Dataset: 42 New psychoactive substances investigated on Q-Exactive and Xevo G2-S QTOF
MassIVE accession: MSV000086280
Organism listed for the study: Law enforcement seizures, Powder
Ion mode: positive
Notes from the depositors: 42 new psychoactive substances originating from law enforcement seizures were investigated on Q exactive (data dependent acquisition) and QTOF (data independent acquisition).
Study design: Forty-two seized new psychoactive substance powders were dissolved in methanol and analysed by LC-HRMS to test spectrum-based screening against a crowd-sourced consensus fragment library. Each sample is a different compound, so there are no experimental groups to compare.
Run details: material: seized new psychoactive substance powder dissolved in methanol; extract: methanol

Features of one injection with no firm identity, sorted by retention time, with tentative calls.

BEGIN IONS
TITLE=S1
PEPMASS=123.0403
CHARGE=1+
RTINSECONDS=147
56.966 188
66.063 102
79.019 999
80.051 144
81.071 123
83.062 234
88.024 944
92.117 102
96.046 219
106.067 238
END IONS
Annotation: Formula: undetermined. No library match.

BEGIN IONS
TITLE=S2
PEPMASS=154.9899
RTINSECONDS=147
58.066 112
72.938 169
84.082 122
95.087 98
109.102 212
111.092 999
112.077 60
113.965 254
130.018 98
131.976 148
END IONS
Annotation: Formula: undetermined. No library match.

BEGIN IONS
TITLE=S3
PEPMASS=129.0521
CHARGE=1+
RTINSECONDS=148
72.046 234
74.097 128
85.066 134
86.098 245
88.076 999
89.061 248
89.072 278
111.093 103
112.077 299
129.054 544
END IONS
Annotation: Small ions: 89.061 C4H9O2+. Formula: undetermined. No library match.

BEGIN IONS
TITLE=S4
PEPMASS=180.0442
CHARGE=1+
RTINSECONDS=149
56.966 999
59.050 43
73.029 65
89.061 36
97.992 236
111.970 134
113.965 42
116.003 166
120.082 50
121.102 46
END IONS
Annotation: Likely calcium adduct ion: CaC6H10N3O+. Estimated probability 0.90.

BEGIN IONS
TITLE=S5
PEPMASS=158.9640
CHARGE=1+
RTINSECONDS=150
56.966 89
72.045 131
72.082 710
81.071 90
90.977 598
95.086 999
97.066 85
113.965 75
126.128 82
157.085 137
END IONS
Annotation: Formula: undetermined. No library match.

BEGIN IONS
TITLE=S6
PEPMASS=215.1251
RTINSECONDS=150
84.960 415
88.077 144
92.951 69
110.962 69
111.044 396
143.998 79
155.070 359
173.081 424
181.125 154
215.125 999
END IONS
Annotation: Formula: undetermined. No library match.

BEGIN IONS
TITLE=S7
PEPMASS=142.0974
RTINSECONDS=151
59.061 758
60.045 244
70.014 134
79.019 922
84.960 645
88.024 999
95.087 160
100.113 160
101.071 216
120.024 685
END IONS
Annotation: C6H12N3O+; most likely C6H11N3O as [M+H]+. No structure assigned. Much of the strong signal is not assigned to this ion.

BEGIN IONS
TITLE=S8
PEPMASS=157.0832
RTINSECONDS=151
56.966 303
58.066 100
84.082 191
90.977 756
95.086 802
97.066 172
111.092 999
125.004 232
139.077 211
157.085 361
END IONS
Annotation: Small ions: 111.092 C6H11N2+. Formula: undetermined. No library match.

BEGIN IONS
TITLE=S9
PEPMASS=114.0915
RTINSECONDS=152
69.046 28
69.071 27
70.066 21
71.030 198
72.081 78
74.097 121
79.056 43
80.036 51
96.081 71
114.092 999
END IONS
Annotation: C6H12NO+; most likely C6H11NO as [M+H]+. No structure assigned. Estimated probability 0.98.
Structure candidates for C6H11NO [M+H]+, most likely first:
- Caprolactam, OC1=NCCCCC1, p=0.39
- azepan-4-one, O=C1CCCNCC1, p=0.03
- 2-Acetylpyrrolidine, CC(=O)C1CCCN1, p=0.03
- not listed, p=0.55
Annotated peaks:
- 69.071 C5H9+
- 70.066 C4H8N+
- 72.081 C4H10N+
- 79.056 C6H7+
- 96.081 C6H10N+
- 114.092 C6H12NO+ precursor

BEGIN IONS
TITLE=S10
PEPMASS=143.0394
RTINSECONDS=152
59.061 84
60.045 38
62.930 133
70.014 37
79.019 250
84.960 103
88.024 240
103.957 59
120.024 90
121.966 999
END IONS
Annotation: Formula: undetermined. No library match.

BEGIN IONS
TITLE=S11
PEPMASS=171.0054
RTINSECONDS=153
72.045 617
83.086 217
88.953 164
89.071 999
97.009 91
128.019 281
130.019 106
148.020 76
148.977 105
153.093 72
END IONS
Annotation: Formula: undetermined. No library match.

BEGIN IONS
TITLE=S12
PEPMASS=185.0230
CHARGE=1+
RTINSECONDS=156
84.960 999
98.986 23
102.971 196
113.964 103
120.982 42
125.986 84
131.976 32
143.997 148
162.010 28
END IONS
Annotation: Likely calcium adduct ion: CaC6H8N3Na+. Estimated probability 0.73.

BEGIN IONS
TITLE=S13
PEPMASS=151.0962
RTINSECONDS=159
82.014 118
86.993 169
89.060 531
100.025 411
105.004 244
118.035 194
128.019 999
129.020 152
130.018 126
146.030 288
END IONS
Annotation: Ion formula C6H15O4+; adduct and structure open. Much of the strong signal is not assigned to this ion.

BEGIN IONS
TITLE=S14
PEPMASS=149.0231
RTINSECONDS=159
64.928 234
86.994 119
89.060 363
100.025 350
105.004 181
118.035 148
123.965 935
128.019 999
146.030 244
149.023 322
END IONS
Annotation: Best ion formula, uncertain: C8H5O3+. This spectrum alone may not be enough to confirm it. Much of the strong signal is not assigned to this ion.

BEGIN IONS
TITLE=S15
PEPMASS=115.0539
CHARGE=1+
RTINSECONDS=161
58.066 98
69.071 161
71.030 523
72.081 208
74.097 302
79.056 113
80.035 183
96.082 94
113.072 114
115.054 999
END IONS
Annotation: Best ion formula, uncertain: C9H7+. Possibly formed in the source.

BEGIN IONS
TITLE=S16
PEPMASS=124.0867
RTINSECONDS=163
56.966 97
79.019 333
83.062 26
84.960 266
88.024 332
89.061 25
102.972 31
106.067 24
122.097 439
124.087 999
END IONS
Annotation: Small ions: 83.062 C4H7N2+. Formula: undetermined. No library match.

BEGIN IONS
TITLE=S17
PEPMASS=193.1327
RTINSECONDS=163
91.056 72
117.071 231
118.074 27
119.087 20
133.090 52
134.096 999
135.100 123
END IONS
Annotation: C11H17N2O+; most likely C11H16N2O as [M+H]+. No structure assigned. Estimated probability 0.85.
Annotated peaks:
- 91.056 C7H7+
- 117.071 C9H9+
- 134.096 C9H12N+

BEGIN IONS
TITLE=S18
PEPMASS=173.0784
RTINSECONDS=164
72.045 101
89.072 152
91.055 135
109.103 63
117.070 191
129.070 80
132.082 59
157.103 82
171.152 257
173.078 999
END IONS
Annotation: Best ion formula, uncertain: C6H14NaO4+. This ion alone may not settle the call.

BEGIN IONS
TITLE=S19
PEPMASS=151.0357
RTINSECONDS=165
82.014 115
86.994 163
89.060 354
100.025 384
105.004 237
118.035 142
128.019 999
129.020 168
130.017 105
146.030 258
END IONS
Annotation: Likely magnesium adduct ion: MgC5H7N2O2+. Estimated probability 0.79.

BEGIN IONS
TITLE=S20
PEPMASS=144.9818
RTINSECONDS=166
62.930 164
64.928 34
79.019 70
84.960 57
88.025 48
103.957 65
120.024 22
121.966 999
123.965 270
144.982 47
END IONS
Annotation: Likely inorganic or metal-containing ion. Estimated probability 0.80.

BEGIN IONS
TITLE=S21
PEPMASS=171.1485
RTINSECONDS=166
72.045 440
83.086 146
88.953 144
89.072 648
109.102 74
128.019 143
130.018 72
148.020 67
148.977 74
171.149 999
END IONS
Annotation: C9H19N2O+; most likely C9H18N2O as [M+H]+. No structure assigned. A better scan would help confirm this. Estimated probability 0.88.
Structure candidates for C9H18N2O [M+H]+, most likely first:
- 3-Cyclohexyl-1,1-dimethylurea, CN(C)C(=O)NC1CCCCC1, p=0.46
- not listed, p=0.54
Annotated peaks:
- 72.045 C3H6NO+
- 83.086 C6H11+
- 89.072 C3H9N2O+
- 109.102 C8H13+
- 171.149 C9H19N2O+ precursor

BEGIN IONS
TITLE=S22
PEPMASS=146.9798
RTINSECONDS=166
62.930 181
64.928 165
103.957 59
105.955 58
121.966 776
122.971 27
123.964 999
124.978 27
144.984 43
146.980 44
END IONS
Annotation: Likely inorganic or metal-containing ion. Estimated probability 0.80.

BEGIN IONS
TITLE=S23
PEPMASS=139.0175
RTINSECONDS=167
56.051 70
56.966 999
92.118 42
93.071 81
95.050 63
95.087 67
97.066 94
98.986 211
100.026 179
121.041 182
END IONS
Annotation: Likely calcium adduct ion: CaC4H7N2O+. A better scan would help confirm this. Estimated probability 0.90.

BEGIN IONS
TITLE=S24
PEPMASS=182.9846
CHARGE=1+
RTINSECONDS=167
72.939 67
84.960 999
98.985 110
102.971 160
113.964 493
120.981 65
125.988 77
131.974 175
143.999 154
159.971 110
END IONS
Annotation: Likely inorganic or metal-containing ion. Estimated probability 0.80.

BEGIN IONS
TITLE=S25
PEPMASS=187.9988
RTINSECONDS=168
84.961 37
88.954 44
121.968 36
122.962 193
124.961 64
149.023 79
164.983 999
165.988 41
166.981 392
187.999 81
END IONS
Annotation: Likely inorganic or metal-containing ion. Estimated probability 0.80.

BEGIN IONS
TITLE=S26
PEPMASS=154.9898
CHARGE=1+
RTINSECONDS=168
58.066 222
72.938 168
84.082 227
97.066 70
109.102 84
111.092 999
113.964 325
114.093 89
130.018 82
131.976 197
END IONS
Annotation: Formula: undetermined. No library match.

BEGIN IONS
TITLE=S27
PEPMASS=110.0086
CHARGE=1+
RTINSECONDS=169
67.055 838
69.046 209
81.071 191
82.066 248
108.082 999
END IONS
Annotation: Formula: undetermined. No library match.

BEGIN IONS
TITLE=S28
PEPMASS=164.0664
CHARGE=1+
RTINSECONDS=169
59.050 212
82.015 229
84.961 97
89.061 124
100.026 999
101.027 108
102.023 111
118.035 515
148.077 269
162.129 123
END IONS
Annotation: Likely magnesium adduct ion: MgC6H10N3O+. A better scan would help confirm this. Estimated probability 0.86.

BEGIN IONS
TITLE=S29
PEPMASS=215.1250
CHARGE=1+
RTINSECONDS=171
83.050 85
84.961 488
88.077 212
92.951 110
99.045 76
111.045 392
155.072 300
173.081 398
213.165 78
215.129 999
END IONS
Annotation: Formula: undetermined. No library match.

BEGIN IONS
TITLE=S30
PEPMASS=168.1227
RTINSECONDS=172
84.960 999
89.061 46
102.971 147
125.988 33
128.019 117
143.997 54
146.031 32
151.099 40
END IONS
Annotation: Ion formula C6H18NO4+; adduct and structure open. Much of the strong signal is not assigned to this ion.

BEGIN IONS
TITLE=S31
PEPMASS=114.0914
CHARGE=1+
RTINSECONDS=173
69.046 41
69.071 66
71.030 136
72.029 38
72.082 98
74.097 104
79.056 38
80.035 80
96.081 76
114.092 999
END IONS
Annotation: C6H12NO+; most likely C6H11NO as [M+H]+. No structure assigned. Estimated probability 0.98.
Structure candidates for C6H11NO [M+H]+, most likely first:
- Caprolactam, OC1=NCCCCC1, p=0.39
- azepan-4-one, O=C1CCCNCC1, p=0.03
- 2-Acetylpyrrolidine, CC(=O)C1CCCN1, p=0.03
- not listed, p=0.55
Annotated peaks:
- 69.071 C5H9+
- 72.082 C4H10N+
- 79.056 C6H7+
- 96.081 C6H10N+
- 114.092 C6H12NO+ precursor

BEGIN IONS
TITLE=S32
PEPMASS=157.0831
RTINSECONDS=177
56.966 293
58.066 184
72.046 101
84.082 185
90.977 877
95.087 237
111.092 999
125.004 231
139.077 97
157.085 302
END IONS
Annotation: Small ions: 111.092 C6H11N2+, 95.087 C7H11+. Formula: undetermined. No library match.

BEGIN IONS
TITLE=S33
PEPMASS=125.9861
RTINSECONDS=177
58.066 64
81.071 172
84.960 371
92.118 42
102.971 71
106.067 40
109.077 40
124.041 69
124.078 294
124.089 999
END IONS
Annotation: Formula: undetermined. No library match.

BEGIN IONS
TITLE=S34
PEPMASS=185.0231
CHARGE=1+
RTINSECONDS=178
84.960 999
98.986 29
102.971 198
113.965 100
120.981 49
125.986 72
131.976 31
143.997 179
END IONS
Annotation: Likely calcium adduct ion: CaC6H8N3Na+. Estimated probability 0.73.
